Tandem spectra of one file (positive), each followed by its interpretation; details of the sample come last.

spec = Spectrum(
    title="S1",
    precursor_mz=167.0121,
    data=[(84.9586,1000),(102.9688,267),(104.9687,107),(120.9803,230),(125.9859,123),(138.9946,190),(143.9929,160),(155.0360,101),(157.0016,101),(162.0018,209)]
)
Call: Reads as inorganic or metal-containing ion. Confidence 0.80. Observed at 5.8 min.

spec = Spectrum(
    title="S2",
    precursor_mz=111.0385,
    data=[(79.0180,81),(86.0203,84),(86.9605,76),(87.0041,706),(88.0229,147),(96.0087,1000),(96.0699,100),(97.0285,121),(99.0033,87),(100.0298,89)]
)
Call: No confident formula. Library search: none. Observed at 6.0 min.

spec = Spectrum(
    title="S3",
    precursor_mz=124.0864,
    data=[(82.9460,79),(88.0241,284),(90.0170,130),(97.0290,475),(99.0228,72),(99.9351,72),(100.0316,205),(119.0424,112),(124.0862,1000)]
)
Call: Tentative composition C6H10N3+. A better scan would help confirm this. Much of the strong signal is not assigned to this ion. Observed at 6.1 min.

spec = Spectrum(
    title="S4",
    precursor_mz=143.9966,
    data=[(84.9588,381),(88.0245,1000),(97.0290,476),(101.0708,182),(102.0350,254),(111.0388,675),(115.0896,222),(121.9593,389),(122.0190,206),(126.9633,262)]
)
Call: By mass alone: 97.0290 C5H5O2+. No confident formula. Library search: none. Observed at 6.2 min.

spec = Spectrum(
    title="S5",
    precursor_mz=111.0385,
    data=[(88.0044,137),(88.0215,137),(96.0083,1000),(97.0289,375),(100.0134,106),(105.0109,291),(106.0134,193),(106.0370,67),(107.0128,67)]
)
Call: No confident formula. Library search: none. Observed at 6.2 min.

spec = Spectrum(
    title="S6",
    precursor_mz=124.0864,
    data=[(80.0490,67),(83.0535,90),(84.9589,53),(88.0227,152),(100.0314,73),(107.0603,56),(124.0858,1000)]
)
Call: Tentative composition C6H10N3+. Observed at 6.6 min.

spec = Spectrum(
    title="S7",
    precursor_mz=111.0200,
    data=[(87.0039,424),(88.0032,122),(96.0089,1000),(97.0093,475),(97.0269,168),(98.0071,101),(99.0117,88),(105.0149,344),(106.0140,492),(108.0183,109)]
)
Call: By mass alone: 96.0089 C4H2NO2+. No confident formula. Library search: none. Observed at 6.6 min.

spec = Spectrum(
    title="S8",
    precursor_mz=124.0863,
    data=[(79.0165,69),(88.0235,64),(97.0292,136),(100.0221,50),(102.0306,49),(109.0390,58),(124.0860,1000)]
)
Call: Tentative composition C6H10N3+. A better scan would help confirm this. Observed at 6.6 min.

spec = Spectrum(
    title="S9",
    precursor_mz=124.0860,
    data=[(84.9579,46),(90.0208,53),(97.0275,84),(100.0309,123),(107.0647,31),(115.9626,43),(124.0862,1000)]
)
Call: Tentative composition C6H10N3+. A better scan would help confirm this. Observed at 6.6 min.

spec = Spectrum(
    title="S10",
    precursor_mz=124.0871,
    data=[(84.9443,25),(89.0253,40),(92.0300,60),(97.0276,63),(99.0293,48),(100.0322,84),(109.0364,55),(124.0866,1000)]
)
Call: C6H10N3+; most likely C6H9N3 as [M+H]+. No structure assigned. Observed at 6.6 min.

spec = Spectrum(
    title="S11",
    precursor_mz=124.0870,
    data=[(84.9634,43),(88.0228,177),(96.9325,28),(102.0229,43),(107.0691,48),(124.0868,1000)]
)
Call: C6H10N3+; most likely C6H9N3 as [M+H]+. No structure assigned. Observed at 6.7 min.

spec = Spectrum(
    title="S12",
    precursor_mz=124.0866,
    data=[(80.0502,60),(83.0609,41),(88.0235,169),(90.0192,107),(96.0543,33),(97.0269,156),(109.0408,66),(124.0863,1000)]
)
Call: Tentative composition C6H10N3+. A better scan would help confirm this. Observed at 6.7 min.

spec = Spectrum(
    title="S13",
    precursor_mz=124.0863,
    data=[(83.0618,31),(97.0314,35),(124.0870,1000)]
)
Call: The ion is C6H10N3+. A better scan would help confirm this. Observed at 7.2 min.

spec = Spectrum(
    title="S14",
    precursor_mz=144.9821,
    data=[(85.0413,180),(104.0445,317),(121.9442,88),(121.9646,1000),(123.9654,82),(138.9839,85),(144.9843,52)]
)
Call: Reads as inorganic or metal-containing ion. Confidence 0.80. Observed at 7.4 min.

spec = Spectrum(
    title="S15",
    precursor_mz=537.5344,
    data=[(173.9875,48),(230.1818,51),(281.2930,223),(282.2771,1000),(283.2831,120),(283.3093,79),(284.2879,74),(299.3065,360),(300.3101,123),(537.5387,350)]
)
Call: Tentatively N-[2-(hexadecanoylamino)ethyl]hexadecanamide, CCCCCCCCCCCCCCCC(=O)NCCNC(=O)CCCCCCCCCCCCCCC or a related isomer (C34H68N2O2, [M+H]+). Class: Fatty Acyls. A better scan would help confirm this. Confidence 0.63. Observed at 7.5 min.
Structure candidates for C34H68N2O2 [M+H]+, most likely first: 0.63 N-[2-(hexadecanoylamino)ethyl]hexadecanamide, CCCCCCCCCCCCCCCC(=O)NCCNC(=O)CCCCCCCCCCCCCCC; 0.37 something else
Peak assignments: 537.5387 C34H69N2O2+ (precursor); 299.3065 C18H39N2O+; 283.3093 C18H39N2+; 282.2771 C18H36NO+; 281.2930 C18H37N2+

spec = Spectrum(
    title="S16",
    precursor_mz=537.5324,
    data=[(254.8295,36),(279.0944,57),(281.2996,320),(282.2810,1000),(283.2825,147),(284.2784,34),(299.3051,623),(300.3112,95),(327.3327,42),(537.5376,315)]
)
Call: The ion is C34H69N2O2+. A better scan would help confirm this. Observed at 7.5 min.

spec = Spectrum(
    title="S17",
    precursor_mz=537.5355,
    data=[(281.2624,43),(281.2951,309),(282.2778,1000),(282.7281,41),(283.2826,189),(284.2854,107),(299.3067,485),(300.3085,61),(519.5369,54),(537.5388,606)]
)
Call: Tentative formulas, best first: C34H69N2O2+ (score 0.43, explains 48%). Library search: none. Observed at 7.5 min.

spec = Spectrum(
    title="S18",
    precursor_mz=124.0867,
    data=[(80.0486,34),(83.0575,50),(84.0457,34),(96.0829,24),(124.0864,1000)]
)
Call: Tentative composition C6H10N3+. Observed at 7.6 min.

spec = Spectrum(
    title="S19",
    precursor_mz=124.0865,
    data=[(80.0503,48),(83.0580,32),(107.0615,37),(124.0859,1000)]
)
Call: The ion is C6H10N3+. A better scan would help confirm this. Observed at 7.6 min.

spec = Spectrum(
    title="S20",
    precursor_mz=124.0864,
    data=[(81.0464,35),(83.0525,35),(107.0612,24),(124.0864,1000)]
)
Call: C6H10N3+; most likely C6H9N3 as [M+H]+. No structure assigned. Observed at 7.7 min.

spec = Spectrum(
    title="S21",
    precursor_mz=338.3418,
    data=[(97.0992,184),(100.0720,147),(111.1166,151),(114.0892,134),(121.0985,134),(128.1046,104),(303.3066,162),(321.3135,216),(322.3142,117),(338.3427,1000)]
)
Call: The ion is C22H44NO+. Observed at 7.8 min.

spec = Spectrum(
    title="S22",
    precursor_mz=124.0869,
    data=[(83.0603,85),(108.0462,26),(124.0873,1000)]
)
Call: The ion is C6H10N3+. A better scan would help confirm this. Confidence 0.97. Observed at 7.8 min.
Peak assignments: 124.0873 C6H10N3+ (precursor); 83.0603 C4H7N2+ (C2H3N lost)

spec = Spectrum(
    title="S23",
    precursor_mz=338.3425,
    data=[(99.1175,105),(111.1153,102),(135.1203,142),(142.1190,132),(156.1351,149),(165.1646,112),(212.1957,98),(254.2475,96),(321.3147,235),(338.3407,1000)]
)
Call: A weak lead: FA 22:1 amide, C22H43NO, [M+H]+. Observed at 7.8 min.

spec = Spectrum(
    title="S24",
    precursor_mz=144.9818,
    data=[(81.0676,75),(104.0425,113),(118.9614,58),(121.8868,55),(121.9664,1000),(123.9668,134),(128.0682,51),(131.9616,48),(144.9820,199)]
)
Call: Reads as inorganic or metal-containing ion. Confidence 0.80. Observed at 7.9 min.

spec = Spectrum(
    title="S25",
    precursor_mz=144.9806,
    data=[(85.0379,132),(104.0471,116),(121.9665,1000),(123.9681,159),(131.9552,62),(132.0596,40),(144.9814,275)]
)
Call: Reads as inorganic or metal-containing ion. A better scan would help confirm this. Confidence 0.70. Observed at 7.9 min.

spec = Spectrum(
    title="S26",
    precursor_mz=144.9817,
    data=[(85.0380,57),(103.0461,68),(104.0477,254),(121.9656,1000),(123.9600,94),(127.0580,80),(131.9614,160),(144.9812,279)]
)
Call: Tentative composition C5H2N2NaS+. A better scan would help confirm this. Much of the strong signal is not assigned to this ion. Observed at 7.9 min.

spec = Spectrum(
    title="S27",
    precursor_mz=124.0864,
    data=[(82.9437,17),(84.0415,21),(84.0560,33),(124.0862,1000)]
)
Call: C6H10N3+; most likely C6H9N3 as [M+H]+. No structure assigned. Observed at 7.9 min.

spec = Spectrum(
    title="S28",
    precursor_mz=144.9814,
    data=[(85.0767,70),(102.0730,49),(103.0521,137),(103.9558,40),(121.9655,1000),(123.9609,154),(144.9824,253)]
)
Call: Reads as inorganic or metal-containing ion. Confidence 0.80. Observed at 7.9 min.

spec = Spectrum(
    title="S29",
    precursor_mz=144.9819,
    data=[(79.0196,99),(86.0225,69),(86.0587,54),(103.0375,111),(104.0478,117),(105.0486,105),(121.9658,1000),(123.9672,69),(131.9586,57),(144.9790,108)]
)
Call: Tentative composition C5H2N2NaS+. A better scan would help confirm this. Much of the strong signal is not assigned to this ion. Observed at 7.9 min.

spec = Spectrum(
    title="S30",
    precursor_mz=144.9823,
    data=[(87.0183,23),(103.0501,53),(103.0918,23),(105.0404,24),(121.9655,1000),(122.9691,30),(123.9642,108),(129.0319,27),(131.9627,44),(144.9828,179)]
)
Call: Reads as inorganic or metal-containing ion. Confidence 0.80. Observed at 7.9 min.

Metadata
Study organism: Homo sapiens
MS platform: maXis
Study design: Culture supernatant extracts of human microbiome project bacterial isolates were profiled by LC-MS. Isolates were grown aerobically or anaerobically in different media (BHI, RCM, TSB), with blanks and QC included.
Sample metadata: extract: SPE, 100% methanol elution; setting: anaerobic; medium: brain heart infusion broth; material: culture supernatant; method: C18 reverse phase, positive ESI, maXis Impact HD; strain: Propionibacterium acnes HL036PA3
Study: HMP cultures full set
Accession: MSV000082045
